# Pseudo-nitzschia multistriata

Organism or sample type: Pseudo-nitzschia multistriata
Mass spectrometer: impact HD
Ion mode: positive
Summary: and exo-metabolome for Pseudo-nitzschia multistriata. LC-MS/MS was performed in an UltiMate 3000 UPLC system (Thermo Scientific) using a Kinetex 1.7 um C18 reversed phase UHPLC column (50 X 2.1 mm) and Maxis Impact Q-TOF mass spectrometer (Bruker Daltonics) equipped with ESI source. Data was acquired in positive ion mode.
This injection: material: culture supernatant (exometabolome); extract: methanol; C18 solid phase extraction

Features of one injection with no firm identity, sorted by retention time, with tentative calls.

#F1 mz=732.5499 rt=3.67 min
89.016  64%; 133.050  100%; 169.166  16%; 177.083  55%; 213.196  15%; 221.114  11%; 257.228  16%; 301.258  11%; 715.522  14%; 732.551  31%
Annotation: Precursor loses NH3 to 715.522. Fragments with one fitting formula: 133.050 C6H5N4+.

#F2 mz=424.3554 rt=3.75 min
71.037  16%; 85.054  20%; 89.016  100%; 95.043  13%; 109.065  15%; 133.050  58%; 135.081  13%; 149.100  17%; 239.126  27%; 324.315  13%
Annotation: Fragments with one fitting formula: 135.081 C9H11O+, 133.050 C5H9O4+, 109.065 C7H9O+.

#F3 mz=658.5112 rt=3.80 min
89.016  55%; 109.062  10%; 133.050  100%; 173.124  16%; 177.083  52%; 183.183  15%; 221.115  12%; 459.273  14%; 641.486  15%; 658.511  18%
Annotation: Tentative composition C33H72NO11+. This spectrum alone may not be enough to confirm it.

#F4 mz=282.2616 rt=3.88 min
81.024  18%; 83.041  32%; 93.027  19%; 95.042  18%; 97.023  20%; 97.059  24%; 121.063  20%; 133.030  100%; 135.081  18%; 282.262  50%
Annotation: Unassigned.

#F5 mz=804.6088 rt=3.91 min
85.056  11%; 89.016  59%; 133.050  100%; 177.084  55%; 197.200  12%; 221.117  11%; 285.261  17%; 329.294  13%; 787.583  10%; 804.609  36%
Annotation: Fragments with one fitting formula: 133.050 C6H5N4+.

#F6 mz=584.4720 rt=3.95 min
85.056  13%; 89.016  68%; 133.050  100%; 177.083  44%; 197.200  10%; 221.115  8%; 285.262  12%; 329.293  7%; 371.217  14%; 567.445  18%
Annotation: Precursor loses NH3 to 567.445. Fragments with one fitting formula: 133.050 C6H5N4+.

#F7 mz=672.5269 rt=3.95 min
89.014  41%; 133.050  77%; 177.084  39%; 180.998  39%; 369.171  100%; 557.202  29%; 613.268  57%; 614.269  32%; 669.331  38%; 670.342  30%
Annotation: Fragments with one fitting formula: 133.050 C6H5N4+.

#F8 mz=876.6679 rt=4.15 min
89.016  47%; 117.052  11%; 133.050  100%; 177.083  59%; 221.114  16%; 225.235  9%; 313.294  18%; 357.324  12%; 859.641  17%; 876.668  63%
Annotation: Precursor loses NH3 to 859.641.

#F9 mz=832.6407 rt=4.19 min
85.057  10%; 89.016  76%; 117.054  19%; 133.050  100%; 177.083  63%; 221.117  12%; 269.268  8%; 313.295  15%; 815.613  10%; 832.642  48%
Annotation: Fragments with one fitting formula: 133.050 C5H9O4+.

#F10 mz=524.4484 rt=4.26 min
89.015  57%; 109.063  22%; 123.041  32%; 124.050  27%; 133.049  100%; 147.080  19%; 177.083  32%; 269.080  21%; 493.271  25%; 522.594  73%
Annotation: Unknown.

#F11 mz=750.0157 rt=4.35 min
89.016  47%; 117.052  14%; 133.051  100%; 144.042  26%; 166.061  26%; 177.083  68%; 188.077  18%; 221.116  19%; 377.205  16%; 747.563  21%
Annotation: Fragments with one fitting formula: 133.051 C6H5N4+.

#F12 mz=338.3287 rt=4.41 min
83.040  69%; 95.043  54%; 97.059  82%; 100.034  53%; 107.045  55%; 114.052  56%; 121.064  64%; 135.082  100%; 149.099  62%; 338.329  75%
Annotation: Not annotated.

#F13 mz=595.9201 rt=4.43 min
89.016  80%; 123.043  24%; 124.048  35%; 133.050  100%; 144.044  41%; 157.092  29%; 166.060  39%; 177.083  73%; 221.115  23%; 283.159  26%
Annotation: Fragments with one fitting formula: 144.044 C9H6NO+, 133.050 C5H9O4+.

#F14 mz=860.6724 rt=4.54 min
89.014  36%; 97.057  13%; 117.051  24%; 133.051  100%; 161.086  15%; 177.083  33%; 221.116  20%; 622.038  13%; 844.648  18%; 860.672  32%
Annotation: Fragments with one fitting formula: 133.051 C6H5N4+.

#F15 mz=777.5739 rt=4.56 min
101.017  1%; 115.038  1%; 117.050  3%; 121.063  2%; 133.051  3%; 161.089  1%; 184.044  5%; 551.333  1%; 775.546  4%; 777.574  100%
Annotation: Fragments with one fitting formula: 133.051 C6H5N4+.

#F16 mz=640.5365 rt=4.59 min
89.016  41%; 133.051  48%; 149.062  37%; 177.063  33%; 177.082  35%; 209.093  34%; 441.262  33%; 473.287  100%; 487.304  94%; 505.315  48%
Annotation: Fragments with one fitting formula: 133.051 C6H5N4+.

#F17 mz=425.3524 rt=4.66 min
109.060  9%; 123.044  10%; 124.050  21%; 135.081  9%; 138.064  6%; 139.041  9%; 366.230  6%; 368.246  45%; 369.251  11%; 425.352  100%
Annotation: Fragments with one fitting formula: 135.081 C9H11O+, 123.044 C7H7O2+.

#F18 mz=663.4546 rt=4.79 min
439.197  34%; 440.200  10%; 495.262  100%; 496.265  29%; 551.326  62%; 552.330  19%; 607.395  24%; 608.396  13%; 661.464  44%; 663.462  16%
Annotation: Ion formula C42H64O4P+; adduct and structure open. A better scan would help confirm this.

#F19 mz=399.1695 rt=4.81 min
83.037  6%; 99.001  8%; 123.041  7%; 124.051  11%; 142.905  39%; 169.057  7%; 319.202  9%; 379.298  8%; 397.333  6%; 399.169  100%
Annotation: Precursor loses HPO3 to 319.202. Fragments with one fitting formula: 124.051 C5H6N3O+.

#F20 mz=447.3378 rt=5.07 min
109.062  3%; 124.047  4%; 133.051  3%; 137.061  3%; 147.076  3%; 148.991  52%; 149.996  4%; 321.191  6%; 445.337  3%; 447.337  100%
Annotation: Fragments with one fitting formula: 147.076 C5H11N2O3+, 133.051 C6H5N4+.

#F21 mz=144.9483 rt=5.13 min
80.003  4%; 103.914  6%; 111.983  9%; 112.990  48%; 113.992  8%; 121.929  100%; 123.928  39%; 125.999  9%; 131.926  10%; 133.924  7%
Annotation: Reads as inorganic or metal-containing ion. Confidence 0.80.

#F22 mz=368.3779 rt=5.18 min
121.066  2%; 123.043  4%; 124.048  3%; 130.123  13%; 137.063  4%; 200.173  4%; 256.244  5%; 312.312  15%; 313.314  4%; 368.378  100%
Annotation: Fragments with one fitting formula: 130.123 C7H16NO+.

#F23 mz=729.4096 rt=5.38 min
385.169  11% C15H29O11+; 386.171  9%; 649.451  100% C32H66NaO11+ loss of SO3; 650.454  32%; 651.457  9%
Annotation: [M+Na]+ of C32H66O14S; a weak lead is CCCCCCCCCCCCOCCOCCOCCOCCOCCOCCOCCOCCOCCOCCOS(=O)(=O)O or something close to it. A better scan would help confirm this. Confidence 0.60.
Candidates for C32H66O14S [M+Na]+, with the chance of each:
- CCCCCCCCCCCCOCCOCCOCCOCCOCCOCCOCCOCCOCCOCCOS(=O)(=O)O: 60%
- something else: 40%

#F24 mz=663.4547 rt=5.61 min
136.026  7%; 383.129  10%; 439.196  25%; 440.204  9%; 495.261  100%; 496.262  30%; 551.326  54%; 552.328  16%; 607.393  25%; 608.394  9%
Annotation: Ion formula C42H64O4P+; adduct and structure open. A better scan would help confirm this.

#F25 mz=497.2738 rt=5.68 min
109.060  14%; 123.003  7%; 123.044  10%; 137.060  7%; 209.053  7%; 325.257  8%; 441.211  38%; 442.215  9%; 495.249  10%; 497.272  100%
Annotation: Precursor loses C4H8 to 441.211. Fragments with one fitting formula: 123.044 C7H7O2+.

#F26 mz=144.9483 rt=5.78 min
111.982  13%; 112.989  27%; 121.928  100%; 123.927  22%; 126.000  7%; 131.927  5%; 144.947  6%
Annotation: Reads as inorganic or metal-containing ion. Confidence 0.80.

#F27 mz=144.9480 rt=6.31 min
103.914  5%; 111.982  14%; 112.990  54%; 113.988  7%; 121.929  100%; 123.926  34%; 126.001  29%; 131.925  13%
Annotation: Reads as inorganic or metal-containing ion. Confidence 0.80.

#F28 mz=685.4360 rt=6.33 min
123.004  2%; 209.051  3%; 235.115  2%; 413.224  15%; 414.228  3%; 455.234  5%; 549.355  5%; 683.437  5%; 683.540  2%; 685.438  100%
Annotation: Tentative composition C42H63NaO4P+. Another ion of the same compound would help confirm this.

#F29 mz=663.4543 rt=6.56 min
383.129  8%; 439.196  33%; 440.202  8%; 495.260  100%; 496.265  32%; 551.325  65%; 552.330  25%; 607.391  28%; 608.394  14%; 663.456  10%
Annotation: Ion formula C42H64O4P+; adduct and structure open. A better scan would help confirm this. Some main peaks are unassigned, so the spectrum may be mixed.

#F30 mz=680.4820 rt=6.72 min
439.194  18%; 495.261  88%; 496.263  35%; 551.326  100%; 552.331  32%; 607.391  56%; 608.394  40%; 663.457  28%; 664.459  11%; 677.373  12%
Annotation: Tentative composition C42H67NO4P+.

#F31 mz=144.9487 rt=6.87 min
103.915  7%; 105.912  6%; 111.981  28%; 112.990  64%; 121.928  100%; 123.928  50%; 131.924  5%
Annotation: Reads as inorganic or metal-containing ion. Confidence 0.80.

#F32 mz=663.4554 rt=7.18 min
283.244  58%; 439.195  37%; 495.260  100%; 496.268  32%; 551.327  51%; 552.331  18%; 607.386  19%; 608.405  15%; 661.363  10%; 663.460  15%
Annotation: Ion formula C42H64O4P+; adduct and structure open. Some main peaks are unassigned, so the spectrum may be mixed.

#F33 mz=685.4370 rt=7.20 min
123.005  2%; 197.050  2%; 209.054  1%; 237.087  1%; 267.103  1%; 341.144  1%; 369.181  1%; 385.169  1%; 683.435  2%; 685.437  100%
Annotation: Ion formula C42H63NaO4P+; adduct and structure open. Another ion of the same compound would help confirm this.

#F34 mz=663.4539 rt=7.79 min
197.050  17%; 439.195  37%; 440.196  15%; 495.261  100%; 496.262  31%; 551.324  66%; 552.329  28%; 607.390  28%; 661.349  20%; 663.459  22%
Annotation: Ion formula C42H64O4P+; adduct and structure open.
